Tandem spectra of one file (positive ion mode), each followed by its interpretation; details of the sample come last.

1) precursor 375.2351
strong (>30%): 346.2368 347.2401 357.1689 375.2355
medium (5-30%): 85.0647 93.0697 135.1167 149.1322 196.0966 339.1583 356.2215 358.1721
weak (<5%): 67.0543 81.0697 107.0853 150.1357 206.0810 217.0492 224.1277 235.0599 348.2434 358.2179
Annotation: Small ions: 149.1322 C11H17+, 135.1167 C10H15+, 93.0697 C7H9+, 85.0647 C5H9O+. Eluted at 5.9 min.

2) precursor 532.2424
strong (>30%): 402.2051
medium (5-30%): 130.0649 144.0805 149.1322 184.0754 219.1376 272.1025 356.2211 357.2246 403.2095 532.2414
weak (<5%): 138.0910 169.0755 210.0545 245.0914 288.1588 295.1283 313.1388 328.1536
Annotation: Ion formula probably C30H34N3O6+. Another ion of the same compound would help confirm this. Estimated probability 0.60. Eluted at 5.9 min.
Fragment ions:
- 532.2414 C30H34N3O6+ precursor
- 402.2051 C26H28NO3+ (C4H6N2O3 lost)
- 356.2211 C22H30NO3+ (C8H4N2O3 lost)
- 328.1536 C19H22NO4+
- 295.1283 C14H19N2O5+
- 272.1025 C14H14N3O3+
- 245.0914 C13H13N2O3+
- 219.1376 C14H19O2+
- 210.0545 C13H8NO2+
- 184.0754 C12H10NO+
- 149.1322 C11H17+
- 144.0805 C10H10N+
- 130.0649 C9H8N+

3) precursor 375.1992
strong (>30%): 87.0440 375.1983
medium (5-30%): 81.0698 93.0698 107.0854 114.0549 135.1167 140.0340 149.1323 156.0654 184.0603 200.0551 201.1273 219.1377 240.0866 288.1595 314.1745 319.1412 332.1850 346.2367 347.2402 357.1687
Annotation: Small ions: 156.0654 C7H10NO3+, 149.1323 C11H17+, 140.0340 C6H6NO3+, 135.1167 C10H15+, 114.0549 C5H8NO2+, 107.0854 C8H11+, 93.0698 C7H9+, 87.0440 C4H7O2+, 81.0698 C6H9+. Eluted at 5.9 min.

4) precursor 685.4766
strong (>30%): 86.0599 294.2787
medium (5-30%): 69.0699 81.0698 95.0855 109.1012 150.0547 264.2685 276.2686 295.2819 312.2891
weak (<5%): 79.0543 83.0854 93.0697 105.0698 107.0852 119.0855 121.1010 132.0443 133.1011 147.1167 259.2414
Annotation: Ion formula probably C40H65N2O7+. Another ion of the same compound would help confirm this. Estimated probability 0.56. Eluted at 6.1 min.
Fragment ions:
- 312.2891 C19H38NO2+
- 294.2787 C19H36NO+
- 276.2686 C19H34N+
- 264.2685 C18H34N+
- 150.0547 C8H8NO2+
- 109.1012 C8H13+
- 107.0852 C8H11+
- 95.0855 C7H11+
- 86.0599 C4H8NO+
- 83.0854 C6H11+
- 81.0698 C6H9+
- 69.0699 C5H9+

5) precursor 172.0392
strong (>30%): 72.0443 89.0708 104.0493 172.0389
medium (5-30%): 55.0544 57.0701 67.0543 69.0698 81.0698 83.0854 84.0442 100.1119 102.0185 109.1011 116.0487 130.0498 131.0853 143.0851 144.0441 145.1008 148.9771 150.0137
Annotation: Losses from the precursor: CO to 144.0441. Small ions: 116.0487 C8H6N+. Eluted at 6.3 min.

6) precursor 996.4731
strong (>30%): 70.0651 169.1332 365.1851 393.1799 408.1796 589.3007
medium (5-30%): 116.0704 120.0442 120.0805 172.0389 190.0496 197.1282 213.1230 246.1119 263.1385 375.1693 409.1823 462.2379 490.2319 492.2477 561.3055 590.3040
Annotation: Small ions: 169.1332 C9H17N2O+, 120.0805 C8H10N+, 116.0704 C5H10NO2+, 70.0651 C4H8N+. Eluted at 6.3 min.

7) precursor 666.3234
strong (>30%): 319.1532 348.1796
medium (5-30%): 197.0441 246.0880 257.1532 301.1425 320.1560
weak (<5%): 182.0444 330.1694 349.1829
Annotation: Candidate ion formulas, none certain: C30H53NO13P+ 0.64. If C30H53NO13P+: peaks explained: 348.1796 C19H26NO5+, 319.1532 C18H23O5+, 301.1425 C18H21O4+, 257.1532 C17H21O2+, 246.0880 C10H17NO4P+, 197.0441 C9H9O5+. Eluted at 6.4 min.

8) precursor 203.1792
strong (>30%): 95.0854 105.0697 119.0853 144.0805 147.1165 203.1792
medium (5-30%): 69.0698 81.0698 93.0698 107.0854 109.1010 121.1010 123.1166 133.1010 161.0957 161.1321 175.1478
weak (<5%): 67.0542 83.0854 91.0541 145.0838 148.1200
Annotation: Ion formula C15H23+; adduct and structure open. Estimated probability 1.00. Eluted at 6.4 min.
Fragment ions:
- 203.1792 C15H23+ precursor
- 175.1478 C13H19+ (C2H4 lost)
- 161.1321 C12H17+ (C3H6 lost)
- 123.1166 C9H15+ (C6H8 lost)
- 119.0853 C9H11+ (C6H12 lost)
- 109.1010 C8H13+ (C7H10 lost)
- 107.0854 C8H11+ (C7H12 lost)
- 105.0697 C8H9+ (C7H14 lost)
- 95.0854 C7H11+ (C8H12 lost)
- 93.0698 C7H9+ (C8H14 lost)
- 91.0541 C7H7+ (C8H16 lost)
- 83.0854 C6H11+ (C9H12 lost)
- 81.0698 C6H9+ (C9H14 lost)
- 69.0698 C5H9+ (C10H14 lost)
- 67.0542 C5H7+ (C10H16 lost)

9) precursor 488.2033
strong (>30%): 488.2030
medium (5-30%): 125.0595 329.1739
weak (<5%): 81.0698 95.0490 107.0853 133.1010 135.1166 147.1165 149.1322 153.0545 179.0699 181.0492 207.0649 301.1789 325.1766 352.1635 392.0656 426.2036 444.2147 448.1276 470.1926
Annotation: Ion formula probably C27H31NNaO6+. Estimated probability 0.59. Eluted at 6.5 min.
Fragment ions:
- 488.2030 C27H31NNaO6+ precursor
- 470.1926 C27H29NNaO5+ (H2O lost)
- 444.2147 C26H31NNaO4+ (CO2 lost)
- 426.2036 C26H29NNaO3+ (CH2O3 lost)
- 352.1635 C20H25NaO4+•
- 329.1739 C20H25O4+ (C7H6NNaO2 lost)
- 325.1766 C19H26NaO3+ (C8H5NO3 lost)
- 301.1789 C19H25O3+ (C8H6NNaO3 lost)
- 207.0649 C11H11O4+
- 181.0492 C9H9O4+
- 179.0699 C10H11O3+
- 153.0545 C8H9O3+
- 149.1322 C11H17+
- 135.1166 C10H15+
- 125.0595 C7H9O2+
- 107.0853 C8H11+
- 95.0490 C6H7O+
- 81.0698 C6H9+

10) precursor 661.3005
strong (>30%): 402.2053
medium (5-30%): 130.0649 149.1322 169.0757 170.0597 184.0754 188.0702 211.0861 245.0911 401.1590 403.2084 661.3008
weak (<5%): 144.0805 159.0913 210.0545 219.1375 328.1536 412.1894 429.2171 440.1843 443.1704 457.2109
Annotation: Small ions: 149.1322 C11H17+, 130.0649 C9H8N+. Candidate ion formulas, none certain: C39H41N4O6+ 0.15. Eluted at 6.6 min.

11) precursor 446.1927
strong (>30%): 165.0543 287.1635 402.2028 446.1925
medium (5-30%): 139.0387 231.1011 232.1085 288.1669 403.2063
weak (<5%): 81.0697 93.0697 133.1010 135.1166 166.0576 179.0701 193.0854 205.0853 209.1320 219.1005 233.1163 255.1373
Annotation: C25H29NNaO5+; most likely C25H29NO5 as [M+Na]+. No structure assigned. Another ion of the same compound would help confirm this. Estimated probability 0.79. Eluted at 6.6 min.
Fragment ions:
- 446.1925 C25H29NNaO5+ precursor
- 402.2028 C24H29NNaO3+ (CO2 lost)
- 287.1635 C18H23O3+ (C7H6NNaO2 lost)
- 255.1373 C17H19O2+ (C8H10NNaO3 lost)
- 233.1163 C14H17O3+
- 232.1085 C15H15NNa+
- 231.1011 C14H15O3+
- 219.1005 C13H15O3+
- 209.1320 C16H17+
- 205.0853 C12H13O3+
- 165.0543 C9H9O3+
- 139.0387 C7H7O3+
- 135.1166 C10H15+

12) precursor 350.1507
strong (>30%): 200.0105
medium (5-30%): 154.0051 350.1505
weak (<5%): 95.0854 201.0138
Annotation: Ion formula probably C19H25ClNO3+. Estimated probability 0.79. Eluted at 6.9 min.
Fragment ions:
- 350.1505 C19H25ClNO3+ precursor
- 200.0105 C8H7ClNO3+ (C11H18 lost)
- 154.0051 C7H5ClNO+ (C12H20O2 lost)

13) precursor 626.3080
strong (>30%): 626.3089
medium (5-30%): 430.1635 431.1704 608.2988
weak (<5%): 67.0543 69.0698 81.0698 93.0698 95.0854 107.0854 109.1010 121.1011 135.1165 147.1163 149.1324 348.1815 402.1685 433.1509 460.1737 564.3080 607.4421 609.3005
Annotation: Losses from the precursor: H2O to 608.2988. Small ions: 149.1324 C11H17+, 135.1165 C10H15+, 109.1010 C8H13+, 107.0854 C8H11+, 95.0854 C7H11+, 93.0698 C7H9+, 81.0698 C6H9+, 69.0698 C5H9+, 67.0543 C5H7+. Candidate ion formulas, none certain: C36H45NNaO7+ 0.17. Eluted at 7.2 min.

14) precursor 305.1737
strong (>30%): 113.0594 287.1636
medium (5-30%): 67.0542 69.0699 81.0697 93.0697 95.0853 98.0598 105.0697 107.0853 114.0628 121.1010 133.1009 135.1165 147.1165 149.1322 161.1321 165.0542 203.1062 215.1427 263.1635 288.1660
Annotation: Ion formula probably C18H25O4+. This scan alone may not settle the call. Estimated probability 0.88. Eluted at 7.4 min.
Fragment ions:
- 287.1636 C18H23O3+ (H2O lost)
- 263.1635 C16H23O3+ (C2H2O lost)
- 215.1427 C15H19O+ (C3H6O3 lost)
- 203.1062 C13H15O2+ (C5H10O2 lost)
- 165.0542 C9H9O3+ (C9H16O lost)
- 161.1321 C12H17+ (C6H8O4 lost)
- 149.1322 C11H17+ (C7H8O4 lost)
- 135.1165 C10H15+ (C8H10O4 lost)
- 113.0594 C6H9O2+ (C12H16O2 lost)
- 107.0853 C8H11+ (C10H14O4 lost)
- 105.0697 C8H9+
- 95.0853 C7H11+
- 93.0697 C7H9+
- 81.0697 C6H9+
- 69.0699 C5H9+
- 67.0542 C5H7+

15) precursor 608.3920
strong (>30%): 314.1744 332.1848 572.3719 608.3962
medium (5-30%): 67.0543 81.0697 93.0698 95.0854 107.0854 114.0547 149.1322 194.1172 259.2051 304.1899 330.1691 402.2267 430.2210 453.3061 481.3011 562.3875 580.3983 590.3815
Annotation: Ion formula probably C35H55NNaO6+. Another ion of the same compound would help confirm this. Estimated probability 0.52. Eluted at 7.7 min.
Fragment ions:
- 608.3962 C35H55NNaO6+ precursor
- 590.3815 C35H53NNaO5+ (H2O lost)
- 562.3875 C34H53NNaO4+ (CH2O2 lost)
- 430.2210 C24H32NO6+ (C11H23Na lost)
- 402.2267 C23H32NO5+
- 332.1848 C19H26NO4+
- 330.1691 C19H24NO4+
- 314.1744 C19H24NO3+
- 304.1899 C18H26NO3+
- 259.2051 C18H27O+
- 194.1172 C11H16NO2+
- 149.1322 C11H17+
- 114.0547 C5H8NO2+
- 107.0854 C8H11+
- 95.0854 C7H11+
- 93.0698 C7H9+
- 81.0697 C6H9+
- 67.0543 C5H7+

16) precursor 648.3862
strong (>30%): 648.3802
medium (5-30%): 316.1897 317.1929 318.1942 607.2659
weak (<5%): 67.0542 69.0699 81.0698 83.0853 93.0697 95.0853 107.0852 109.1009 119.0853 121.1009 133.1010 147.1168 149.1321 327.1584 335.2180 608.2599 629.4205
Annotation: Small ions: 149.1321 C11H17+, 119.0853 C9H11+, 109.1009 C8H13+, 107.0852 C8H11+, 95.0853 C7H11+, 93.0697 C7H9+, 83.0853 C6H11+, 81.0698 C6H9+, 69.0699 C5H9+, 67.0542 C5H7+. Eluted at 7.7 min.

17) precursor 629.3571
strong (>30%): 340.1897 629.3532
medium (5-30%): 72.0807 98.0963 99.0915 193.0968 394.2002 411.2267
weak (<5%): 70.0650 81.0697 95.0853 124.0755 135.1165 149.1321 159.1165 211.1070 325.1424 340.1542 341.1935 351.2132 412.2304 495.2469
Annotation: Small ions: 159.1165 C12H15+, 149.1321 C11H17+, 135.1165 C10H15+, 124.0755 C7H10NO+, 99.0915 C5H11N2+, 98.0963 C6H12N+, 95.0853 C7H11+, 81.0697 C6H9+, 72.0807 C4H10N+, 70.0650 C4H8N+. Eluted at 7.8 min.

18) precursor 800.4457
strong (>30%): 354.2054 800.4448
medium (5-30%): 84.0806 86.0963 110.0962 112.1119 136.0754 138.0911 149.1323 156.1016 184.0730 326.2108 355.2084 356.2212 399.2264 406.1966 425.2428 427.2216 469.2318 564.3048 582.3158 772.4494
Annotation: Tentatively the lipid PS 36:7 (C42H68NO10P, [M+Na]+). Estimated probability 0.58. Eluted at 7.9 min.
Fragment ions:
- 800.4448 C42H68NNaO10P+ precursor
- 772.4494 C41H68NNaO9P+ (CO lost)
- 582.3158 C28H50NNaO8P+
- 564.3048 C28H48NNaO7P+
- 469.2318 C22H39NaO7P+
- 427.2216 C20H37NaO6P+
- 425.2428 C21H39NaO5P+
- 406.1966 C16H34NNaO7P+
- 399.2264 C19H37NaO5P+
- 356.2212 C22H30NO3+
- 354.2054 C22H28NO3+
- 326.2108 C21H28NO2+
- 156.1016 C8H14NO2+
- 149.1323 C11H17+
- 138.0911 C8H12NO+
- 136.0754 C8H10NO+
- 112.1119 C7H14N+
- 110.0962 C7H12N+
- 86.0963 C5H12N+
- 84.0806 C5H10N+

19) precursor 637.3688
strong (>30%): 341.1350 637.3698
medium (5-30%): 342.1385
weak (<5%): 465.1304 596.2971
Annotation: Candidate ion formulas, none certain: C36H54NaO8+ 0.24. Eluted at 8.0 min.

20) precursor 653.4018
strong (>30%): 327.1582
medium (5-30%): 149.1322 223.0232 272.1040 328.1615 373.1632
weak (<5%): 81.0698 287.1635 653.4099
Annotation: C37H58NaO8+; most likely C37H58O8 as [M+Na]+. No structure assigned. This scan alone may not settle the call. Estimated probability 0.82. Eluted at 8.2 min.
Fragment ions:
- 373.1632 C21H25O6+
- 327.1582 C20H23O4+
- 223.0232 C10H7O6+
- 149.1322 C11H17+

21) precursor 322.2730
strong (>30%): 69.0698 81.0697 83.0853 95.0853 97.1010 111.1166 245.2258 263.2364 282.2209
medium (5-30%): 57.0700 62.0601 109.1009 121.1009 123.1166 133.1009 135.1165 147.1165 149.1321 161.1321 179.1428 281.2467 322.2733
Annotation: Ion formula C20H36NO2+; adduct and structure open. Estimated probability 0.97. Eluted at 8.3 min.
Fragment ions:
- 322.2733 C20H36NO2+ precursor
- 281.2467 C18H33O2+ (C2H3N lost)
- 263.2364 C18H31O+ (C2H5NO lost)
- 245.2258 C18H29+ (C2H7NO2 lost)
- 179.1428 C12H19O+ (C8H17NO lost)
- 161.1321 C12H17+ (C8H19NO2 lost)
- 149.1321 C11H17+ (C9H19NO2 lost)
- 135.1165 C10H15+ (C10H21NO2 lost)
- 123.1166 C9H15+ (C11H21NO2 lost)
- 111.1166 C8H15+
- 109.1009 C8H13+
- 97.1010 C7H13+
- 95.0853 C7H11+
- 83.0853 C6H11+
- 81.0697 C6H9+
- 69.0698 C5H9+
- 62.0601 C2H8NO+
- 57.0700 C4H9+

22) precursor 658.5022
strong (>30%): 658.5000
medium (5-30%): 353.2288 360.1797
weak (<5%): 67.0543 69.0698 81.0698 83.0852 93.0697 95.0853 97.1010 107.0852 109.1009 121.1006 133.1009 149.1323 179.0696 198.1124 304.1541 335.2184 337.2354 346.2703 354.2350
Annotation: Small ions: 149.1323 C11H17+, 109.1009 C8H13+, 107.0852 C8H11+, 97.1010 C7H13+, 95.0853 C7H11+, 93.0697 C7H9+, 83.0852 C6H11+, 81.0698 C6H9+, 69.0698 C5H9+, 67.0543 C5H7+. Eluted at 8.3 min.

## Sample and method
Organism: Alternaria
Acquired on: Q Exactive
Extract: ethyl acetate
Method: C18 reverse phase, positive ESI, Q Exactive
Time: 3 weeks
Material: fungal culture extract
Dataset: Chemical and Genetic Fungal Diversity
